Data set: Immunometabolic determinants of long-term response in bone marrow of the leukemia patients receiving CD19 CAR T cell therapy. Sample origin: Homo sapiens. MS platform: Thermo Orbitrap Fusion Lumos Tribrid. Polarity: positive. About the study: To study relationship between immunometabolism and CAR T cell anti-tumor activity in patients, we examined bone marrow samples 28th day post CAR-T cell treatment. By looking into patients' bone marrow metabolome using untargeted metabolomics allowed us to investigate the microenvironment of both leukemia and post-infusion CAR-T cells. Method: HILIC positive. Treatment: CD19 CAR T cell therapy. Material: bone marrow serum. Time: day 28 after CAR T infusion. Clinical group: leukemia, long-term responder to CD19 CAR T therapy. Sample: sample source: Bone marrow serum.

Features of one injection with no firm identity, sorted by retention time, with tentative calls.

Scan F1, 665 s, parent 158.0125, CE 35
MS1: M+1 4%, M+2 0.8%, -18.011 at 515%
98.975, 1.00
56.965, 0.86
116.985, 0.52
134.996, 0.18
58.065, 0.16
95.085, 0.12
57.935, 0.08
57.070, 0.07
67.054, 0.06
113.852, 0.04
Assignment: Likely inorganic or metal-containing ion.

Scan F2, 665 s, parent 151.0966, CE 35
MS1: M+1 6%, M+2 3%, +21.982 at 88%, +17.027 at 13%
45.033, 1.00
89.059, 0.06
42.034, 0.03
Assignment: [M+H]+ of C6H14O4, probably Triethylene glycol, OCCOCCOCCO. Class: Organooxygen compounds.
Annotated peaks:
- 45.033: C2H5O+
- 89.059: C4H9O2+ (piece *CCOCCO)
Chance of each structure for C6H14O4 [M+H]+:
- Triethylene glycol, OCCOCCOCCO (0.77)
- none of these (0.23)

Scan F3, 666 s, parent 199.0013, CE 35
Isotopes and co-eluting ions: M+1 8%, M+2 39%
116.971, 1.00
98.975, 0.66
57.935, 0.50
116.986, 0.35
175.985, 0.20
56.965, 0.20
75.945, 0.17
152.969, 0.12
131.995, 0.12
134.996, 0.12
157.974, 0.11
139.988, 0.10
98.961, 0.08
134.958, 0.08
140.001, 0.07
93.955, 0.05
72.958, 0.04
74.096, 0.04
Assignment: Likely inorganic or metal-containing ion.

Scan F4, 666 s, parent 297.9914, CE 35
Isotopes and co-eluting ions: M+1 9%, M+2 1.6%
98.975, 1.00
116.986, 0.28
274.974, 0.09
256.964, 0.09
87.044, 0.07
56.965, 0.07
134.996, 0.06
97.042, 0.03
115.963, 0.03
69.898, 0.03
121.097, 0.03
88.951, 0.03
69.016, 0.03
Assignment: Likely inorganic or metal-containing ion.

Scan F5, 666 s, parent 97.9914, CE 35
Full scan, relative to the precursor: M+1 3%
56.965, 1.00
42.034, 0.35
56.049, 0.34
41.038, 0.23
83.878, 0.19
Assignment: No confident match or formula.

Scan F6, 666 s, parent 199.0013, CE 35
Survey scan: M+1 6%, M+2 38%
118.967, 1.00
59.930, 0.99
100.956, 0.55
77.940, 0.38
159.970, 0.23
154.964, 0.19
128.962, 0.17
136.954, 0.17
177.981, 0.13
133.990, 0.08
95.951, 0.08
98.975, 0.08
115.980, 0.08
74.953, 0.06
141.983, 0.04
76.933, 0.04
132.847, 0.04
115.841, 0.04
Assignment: Likely inorganic or metal-containing ion.

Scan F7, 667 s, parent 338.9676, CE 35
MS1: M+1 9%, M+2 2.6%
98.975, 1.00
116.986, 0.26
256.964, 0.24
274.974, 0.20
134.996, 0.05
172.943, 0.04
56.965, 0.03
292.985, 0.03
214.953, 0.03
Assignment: Likely inorganic or metal-containing ion.

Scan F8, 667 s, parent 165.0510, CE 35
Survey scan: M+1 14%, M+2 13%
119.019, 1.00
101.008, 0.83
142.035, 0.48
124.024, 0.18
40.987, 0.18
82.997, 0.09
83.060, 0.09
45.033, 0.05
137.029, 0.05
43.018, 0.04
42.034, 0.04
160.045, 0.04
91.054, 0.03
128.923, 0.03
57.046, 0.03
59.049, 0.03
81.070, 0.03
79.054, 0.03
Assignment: Likely magnesium adduct ion: MgC6H9N2O2+.
